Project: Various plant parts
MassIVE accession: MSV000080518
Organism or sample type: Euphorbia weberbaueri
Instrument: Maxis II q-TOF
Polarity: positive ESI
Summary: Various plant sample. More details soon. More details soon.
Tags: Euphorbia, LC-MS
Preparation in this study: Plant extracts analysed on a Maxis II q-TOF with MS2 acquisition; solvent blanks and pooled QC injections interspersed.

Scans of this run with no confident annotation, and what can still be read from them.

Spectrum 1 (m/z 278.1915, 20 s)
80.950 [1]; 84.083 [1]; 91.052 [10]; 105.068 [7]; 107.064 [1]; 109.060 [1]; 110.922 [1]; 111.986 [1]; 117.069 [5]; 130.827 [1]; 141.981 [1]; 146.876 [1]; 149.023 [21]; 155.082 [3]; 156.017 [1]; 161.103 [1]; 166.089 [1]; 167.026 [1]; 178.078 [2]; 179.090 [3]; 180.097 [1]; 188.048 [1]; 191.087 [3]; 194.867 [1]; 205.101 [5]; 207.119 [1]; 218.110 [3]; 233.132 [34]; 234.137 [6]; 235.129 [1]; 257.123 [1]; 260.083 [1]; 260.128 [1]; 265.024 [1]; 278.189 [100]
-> Ion formula probably C20H24N+. A better scan would help confirm this. Estimated probability 0.78.
Peak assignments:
- m/z 278.189 precursor
- m/z 233.132 C18H17+
- m/z 205.101 C16H13+
- m/z 191.087 C15H11+
- m/z 117.069 C9H9+
- m/z 105.068 C8H9+

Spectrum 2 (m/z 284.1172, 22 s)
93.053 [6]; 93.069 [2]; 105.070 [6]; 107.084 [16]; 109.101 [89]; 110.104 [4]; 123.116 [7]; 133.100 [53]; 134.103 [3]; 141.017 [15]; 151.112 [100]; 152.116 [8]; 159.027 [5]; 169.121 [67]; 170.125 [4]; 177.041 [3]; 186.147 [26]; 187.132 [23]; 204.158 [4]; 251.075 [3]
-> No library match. No confident formula. By mass alone: 93.053 C3H9O3+.

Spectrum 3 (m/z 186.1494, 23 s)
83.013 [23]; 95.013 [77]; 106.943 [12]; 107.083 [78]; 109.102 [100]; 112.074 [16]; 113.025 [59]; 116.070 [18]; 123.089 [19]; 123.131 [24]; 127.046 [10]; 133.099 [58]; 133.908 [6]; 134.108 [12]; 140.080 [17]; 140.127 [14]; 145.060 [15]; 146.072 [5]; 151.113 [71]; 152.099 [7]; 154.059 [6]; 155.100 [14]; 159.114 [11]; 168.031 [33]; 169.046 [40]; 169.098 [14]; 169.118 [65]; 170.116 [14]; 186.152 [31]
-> Ion formula probably C10H20NO2+.

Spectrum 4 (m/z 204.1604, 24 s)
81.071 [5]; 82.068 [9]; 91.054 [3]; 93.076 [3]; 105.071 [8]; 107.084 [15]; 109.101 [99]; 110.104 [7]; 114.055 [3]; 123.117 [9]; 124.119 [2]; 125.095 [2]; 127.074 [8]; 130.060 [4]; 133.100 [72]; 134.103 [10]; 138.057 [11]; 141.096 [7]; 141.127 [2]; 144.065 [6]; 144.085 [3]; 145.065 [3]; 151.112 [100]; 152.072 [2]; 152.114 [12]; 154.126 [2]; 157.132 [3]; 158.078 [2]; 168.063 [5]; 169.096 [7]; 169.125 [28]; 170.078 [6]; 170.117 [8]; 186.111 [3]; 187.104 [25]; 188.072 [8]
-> Ion formula probably C10H22NO3+. A better scan would help confirm this. Estimated probability 0.62.
Peak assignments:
- m/z 170.117 C9H16NO2+
- m/z 151.112 C10H15O+
- m/z 133.100 C10H13+
- m/z 127.074 C7H11O2+
- m/z 123.117 C9H15+
- m/z 109.101 C8H13+
- m/z 107.084 C8H11+
- m/z 105.071 C8H9+
- m/z 81.071 C6H9+

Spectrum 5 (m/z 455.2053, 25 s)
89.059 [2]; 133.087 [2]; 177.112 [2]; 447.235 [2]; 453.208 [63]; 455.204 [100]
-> Composition C21H36KO8+; not identified further. Another ion of the same compound would help confirm this.

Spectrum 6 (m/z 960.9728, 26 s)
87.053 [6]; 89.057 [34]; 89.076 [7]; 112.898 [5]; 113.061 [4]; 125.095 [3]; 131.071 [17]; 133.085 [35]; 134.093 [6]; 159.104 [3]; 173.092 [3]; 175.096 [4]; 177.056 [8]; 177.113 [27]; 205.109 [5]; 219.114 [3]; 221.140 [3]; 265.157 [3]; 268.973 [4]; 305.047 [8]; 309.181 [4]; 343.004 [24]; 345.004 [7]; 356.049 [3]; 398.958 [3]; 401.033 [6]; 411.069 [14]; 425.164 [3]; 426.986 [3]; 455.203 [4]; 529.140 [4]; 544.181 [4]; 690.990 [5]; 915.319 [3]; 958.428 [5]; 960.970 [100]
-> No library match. No confident formula. By mass alone: 113.061 C6H9O2+, 87.053 C3H7N2O+.

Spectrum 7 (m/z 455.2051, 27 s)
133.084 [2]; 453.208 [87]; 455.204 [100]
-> Composition C21H36KO8+; not identified further. Another ion of the same compound would help confirm this.

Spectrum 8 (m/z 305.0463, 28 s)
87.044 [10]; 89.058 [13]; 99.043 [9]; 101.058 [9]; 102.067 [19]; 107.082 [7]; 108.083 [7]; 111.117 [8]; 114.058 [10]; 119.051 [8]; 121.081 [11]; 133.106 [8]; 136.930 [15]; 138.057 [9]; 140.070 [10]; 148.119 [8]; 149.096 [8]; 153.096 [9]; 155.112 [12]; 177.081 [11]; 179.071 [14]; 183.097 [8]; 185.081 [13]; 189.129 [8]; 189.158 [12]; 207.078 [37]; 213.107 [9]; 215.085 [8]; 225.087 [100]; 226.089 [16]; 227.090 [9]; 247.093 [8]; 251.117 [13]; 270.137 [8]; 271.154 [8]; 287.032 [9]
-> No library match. No confident formula. Losses from the precursor: SO3 to 225.087. By mass alone: 89.058 C4H9O2+, 87.044 C4H7O2+.

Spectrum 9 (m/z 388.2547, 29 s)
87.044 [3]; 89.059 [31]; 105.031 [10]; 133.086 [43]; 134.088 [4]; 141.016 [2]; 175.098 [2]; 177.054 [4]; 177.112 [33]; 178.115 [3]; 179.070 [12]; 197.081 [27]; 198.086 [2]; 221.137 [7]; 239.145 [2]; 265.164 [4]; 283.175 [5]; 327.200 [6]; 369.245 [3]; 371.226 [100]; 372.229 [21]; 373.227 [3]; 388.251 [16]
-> Likely Octaethylene glycol, OCCOCCOCCOCCOCCOCCOCCOCCO (C16H34O9, [M+NH4]+). Likely class: Organooxygen compounds. Estimated probability 0.85.
Peak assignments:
- m/z 388.251 precursor
- m/z 371.226 C16H35O9+
- m/z 327.200 C14H31O8+ (piece *OCCOCCOCCOCCOCCOCCOCCO)
- m/z 283.175 C12H27O7+ (piece *OCCOCCOCCOCCOCCOCCO)
- m/z 197.081 C10H13O4+
- m/z 179.070 C10H11O3+
- m/z 177.112 C8H17O4+ (piece *CCOCCOCCOCCO)
- m/z 133.086 C6H13O3+ (piece *CCOCCOCCO)
- m/z 89.059 C4H9O2+ (piece *CCOCCO)
Candidates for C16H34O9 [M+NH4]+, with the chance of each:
- Octaethylene glycol, OCCOCCOCCOCCOCCOCCOCCOCCO 0.85
- other 0.15

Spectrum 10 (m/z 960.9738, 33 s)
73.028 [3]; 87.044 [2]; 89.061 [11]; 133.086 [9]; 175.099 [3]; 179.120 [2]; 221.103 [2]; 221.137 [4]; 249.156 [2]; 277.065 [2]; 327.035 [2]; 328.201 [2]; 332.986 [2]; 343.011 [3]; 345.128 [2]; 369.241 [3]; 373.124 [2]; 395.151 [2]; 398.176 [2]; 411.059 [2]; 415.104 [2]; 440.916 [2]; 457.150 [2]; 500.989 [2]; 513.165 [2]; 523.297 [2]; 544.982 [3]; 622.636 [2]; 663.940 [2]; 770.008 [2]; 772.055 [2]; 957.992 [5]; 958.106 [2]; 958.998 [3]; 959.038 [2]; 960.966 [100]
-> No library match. No confident formula. By mass alone: 89.061 C4H9O2+, 87.044 C4H7O2+, 73.028 C3H5O2+. Possible markers: 89.061 (polyethylene glycol unit).

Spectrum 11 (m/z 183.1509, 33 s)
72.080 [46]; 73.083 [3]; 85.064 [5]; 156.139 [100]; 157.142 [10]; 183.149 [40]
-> Ion formula probably C10H19N2O+. Estimated probability 0.59.
Peak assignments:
- m/z 183.149 precursor
- m/z 156.139 C9H18NO+
- m/z 85.064 C5H9O+
- m/z 72.080 C4H10N+

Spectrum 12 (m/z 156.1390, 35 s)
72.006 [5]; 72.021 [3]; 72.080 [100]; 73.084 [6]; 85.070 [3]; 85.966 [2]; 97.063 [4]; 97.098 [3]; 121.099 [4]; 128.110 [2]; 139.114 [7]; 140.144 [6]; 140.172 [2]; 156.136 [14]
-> Ion formula probably C9H18NO+. A better scan would help confirm this. Estimated probability 0.75.
Peak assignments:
- m/z 156.136 precursor
- m/z 72.080 C4H10N+

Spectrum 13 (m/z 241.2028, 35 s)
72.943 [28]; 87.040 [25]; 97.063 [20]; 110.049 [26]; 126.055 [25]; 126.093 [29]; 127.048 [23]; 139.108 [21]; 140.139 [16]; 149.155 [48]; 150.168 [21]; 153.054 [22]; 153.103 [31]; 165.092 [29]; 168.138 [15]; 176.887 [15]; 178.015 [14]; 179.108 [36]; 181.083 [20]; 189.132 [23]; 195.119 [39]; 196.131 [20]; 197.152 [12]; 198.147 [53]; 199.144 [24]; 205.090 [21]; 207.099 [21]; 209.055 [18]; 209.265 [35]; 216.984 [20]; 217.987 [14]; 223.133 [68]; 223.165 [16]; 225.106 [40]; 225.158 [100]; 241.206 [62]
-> Composition C12H25N4O+; not identified further. Another ion of the same compound would help confirm this.

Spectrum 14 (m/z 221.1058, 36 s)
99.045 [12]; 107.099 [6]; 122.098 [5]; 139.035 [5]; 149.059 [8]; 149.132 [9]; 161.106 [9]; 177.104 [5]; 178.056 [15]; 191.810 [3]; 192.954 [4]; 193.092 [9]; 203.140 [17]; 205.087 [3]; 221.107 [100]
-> Ion formula probably C10H18KN2O+. Another ion of the same compound would help confirm this.

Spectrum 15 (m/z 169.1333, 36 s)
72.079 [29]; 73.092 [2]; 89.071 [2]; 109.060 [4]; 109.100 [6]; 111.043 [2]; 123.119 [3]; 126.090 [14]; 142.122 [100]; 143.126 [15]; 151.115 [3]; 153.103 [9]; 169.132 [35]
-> C9H17N2O+; most likely C9H16N2O as [M+H]+. No structure assigned. Estimated probability 0.79.
Peak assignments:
- m/z 169.132 precursor
- m/z 153.103 C8H13N2O+
- m/z 142.122 C8H16NO+
- m/z 126.090 C7H12NO+
- m/z 109.100 C8H13+
- m/z 72.079 C4H10N+

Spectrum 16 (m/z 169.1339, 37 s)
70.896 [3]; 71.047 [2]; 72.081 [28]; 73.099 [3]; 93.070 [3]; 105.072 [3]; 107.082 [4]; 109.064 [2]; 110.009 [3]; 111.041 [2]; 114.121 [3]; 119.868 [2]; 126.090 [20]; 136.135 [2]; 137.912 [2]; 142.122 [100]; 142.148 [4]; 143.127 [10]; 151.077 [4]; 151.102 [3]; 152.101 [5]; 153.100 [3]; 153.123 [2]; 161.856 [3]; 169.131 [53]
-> C9H17N2O+; most likely C9H16N2O as [M+H]+. No structure assigned. A better scan would help confirm this. Estimated probability 0.77.
Peak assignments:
- m/z 169.131 precursor
- m/z 142.122 C8H16NO+
- m/z 126.090 C7H12NO+
- m/z 72.081 C4H10N+
